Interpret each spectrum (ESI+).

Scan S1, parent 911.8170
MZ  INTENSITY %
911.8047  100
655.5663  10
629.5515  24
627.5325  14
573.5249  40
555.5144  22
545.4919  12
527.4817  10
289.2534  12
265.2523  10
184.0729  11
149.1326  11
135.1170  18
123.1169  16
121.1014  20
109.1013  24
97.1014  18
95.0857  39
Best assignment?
By mass alone: 149.1326 C11H17+, 135.1170 C10H15+, 123.1169 C9H15+, 121.1014 C9H13+, 109.1013 C8H13+, 97.1014 C7H13+, 95.0857 C7H11+. It comes off at 70.9 min.

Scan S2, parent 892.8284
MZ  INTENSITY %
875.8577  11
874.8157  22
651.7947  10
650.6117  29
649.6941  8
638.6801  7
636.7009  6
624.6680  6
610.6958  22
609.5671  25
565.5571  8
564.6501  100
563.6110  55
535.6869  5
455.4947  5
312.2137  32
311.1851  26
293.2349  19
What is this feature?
Best ion formula, uncertain: C56H110NO6+. This scan alone may not settle the call. It comes off at 71.0 min.

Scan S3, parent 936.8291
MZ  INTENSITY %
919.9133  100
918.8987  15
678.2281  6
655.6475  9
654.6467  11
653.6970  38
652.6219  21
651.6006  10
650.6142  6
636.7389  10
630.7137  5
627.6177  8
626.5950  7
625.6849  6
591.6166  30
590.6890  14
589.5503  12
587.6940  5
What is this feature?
Best ion formula, uncertain: C61H108NO5+. The selected precursor is its M+2 isotope peak. It comes off at 71.0 min.

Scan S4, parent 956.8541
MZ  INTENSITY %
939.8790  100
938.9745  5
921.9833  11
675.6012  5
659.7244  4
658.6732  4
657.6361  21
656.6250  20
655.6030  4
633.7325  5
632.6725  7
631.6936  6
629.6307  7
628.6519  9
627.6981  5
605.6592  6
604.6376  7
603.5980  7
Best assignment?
Best ion formula, uncertain: C61H112NO6+. The selected precursor is its M+2 isotope peak. It comes off at 71.0 min.

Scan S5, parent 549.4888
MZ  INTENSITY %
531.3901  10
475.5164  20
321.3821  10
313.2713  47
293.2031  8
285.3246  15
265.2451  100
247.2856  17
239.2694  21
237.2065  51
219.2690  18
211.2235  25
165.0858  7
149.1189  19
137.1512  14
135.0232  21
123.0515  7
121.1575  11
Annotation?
The ion is C35H65O4+. This scan alone may not settle the call. It comes off at 71.0 min.

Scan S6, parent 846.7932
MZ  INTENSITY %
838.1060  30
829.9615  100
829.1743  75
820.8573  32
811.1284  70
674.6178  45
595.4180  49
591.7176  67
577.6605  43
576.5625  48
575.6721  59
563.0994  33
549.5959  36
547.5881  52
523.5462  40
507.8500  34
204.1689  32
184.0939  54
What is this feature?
Best ion formula, uncertain: C54H104NO5+. It comes off at 71.1 min.

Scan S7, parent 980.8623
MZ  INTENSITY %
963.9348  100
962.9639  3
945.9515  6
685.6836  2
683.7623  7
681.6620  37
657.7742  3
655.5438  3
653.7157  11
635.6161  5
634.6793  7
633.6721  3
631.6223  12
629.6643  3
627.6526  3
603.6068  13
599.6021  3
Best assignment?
The ion is C63H114NO6+. This scan alone may not settle the call. Much of the strong signal is not assigned to this ion. It comes off at 71.1 min.

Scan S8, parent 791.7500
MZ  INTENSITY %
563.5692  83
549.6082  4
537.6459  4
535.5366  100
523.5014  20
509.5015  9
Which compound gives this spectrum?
Best ion formula, uncertain: C51H99O5+. This scan alone may not settle the call. Much of the strong signal is not assigned to this ion. It comes off at 71.2 min.

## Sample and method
Sample origin: Homo sapiens
Instrument: LTQ Orbitrap Velos
Sample: extract: MPLEx chloroform/methanol, organic phase (lipids); method: lipidomics LC-MS/MS, positive mode, C18 column, LTQ Orbitrap Velos; time: 12 h; strain: Calu-3; material: cultured lung cells, lipid extract; treatment: mock infection
Study: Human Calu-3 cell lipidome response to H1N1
